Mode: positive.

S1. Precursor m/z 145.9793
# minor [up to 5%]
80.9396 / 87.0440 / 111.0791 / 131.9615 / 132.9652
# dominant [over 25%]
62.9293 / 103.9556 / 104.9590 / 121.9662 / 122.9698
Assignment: Reads as inorganic or metal-containing ion. It comes off at 313 s.

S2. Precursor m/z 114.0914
# intermediate [5 to 25%]
55.0546 [C4H7+] / 58.0655 [C3H8N+] / 69.0700 [C5H9+] / 70.0652 [C4H8N+] / 72.0809 [C4H10N+] / 79.0543 [C6H7+] / 84.0639 / 96.0809 [C6H10N+] / 97.0761
# dominant [over 25%]
114.0917 [precursor]
Assignment: Tentatively Caprolactam, OC1=NCCCCC1 (C6H11NO, [M+H]+). It comes off at 314 s.
Candidates for C6H11NO [M+H]+, with the chance of each: 0.69 Caprolactam, OC1=NCCCCC1; 0.05 3-iminohexan-2-one, CCCC(=N)C(C)=O; 0.26 other

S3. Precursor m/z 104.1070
# minor [up to 5%]
68.0734 / 79.9085 / 86.0965 / 88.9518 / 98.1162
# intermediate [5 to 25%]
58.0655 [C3H8N+] / 62.9293
# dominant [over 25%]
60.0811 [C3H10N+] / 104.1070 [precursor]
Assignment: Tentatively Choline, C[N+](C)(C)CCO (C5H14NO, [M]+). Likely class: Organonitrogen compounds. It comes off at 314 s.
Candidates for C5H14NO [M]+, with the chance of each: 0.64 Choline, C[N+](C)(C)CCO; 0.36 other

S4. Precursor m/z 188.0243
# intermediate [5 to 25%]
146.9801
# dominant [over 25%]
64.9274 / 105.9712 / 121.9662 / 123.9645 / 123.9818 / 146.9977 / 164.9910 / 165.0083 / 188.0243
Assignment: Probably not a sample metabolite as such: iron adduct ion, FeC5H12N2O2+. This scan alone may not settle the call. It comes off at 314 s.

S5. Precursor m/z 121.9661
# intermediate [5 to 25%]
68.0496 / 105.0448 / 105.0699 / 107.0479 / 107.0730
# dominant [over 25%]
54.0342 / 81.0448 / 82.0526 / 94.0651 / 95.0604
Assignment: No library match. No formula scored well. It comes off at 316 s.

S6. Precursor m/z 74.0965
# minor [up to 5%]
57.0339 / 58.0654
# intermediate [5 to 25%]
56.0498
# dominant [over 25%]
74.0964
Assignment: Ion formula probably C4H12N+. May be an in-source fragment. It comes off at 312 s.

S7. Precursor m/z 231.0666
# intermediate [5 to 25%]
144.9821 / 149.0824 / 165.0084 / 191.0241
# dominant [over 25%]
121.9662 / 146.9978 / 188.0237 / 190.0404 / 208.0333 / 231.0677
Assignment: Probably not a sample metabolite as such: iron adduct ion, FeC7H17N3O2+. This scan alone may not settle the call. It comes off at 315 s.

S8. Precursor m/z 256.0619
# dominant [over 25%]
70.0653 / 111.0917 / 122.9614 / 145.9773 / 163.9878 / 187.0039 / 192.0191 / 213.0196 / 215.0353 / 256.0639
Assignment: Probably not a sample metabolite as such: iron adduct ion, FeC8H16N4O2+. It comes off at 312 s.

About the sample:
Acquired on: Q Exactive
Study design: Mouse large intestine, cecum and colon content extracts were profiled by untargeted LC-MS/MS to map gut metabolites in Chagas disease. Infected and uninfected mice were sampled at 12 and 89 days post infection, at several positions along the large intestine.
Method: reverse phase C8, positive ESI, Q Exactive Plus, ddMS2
Run type: blank
Data set: Mice GIMap Large-Intestine Positive
Repository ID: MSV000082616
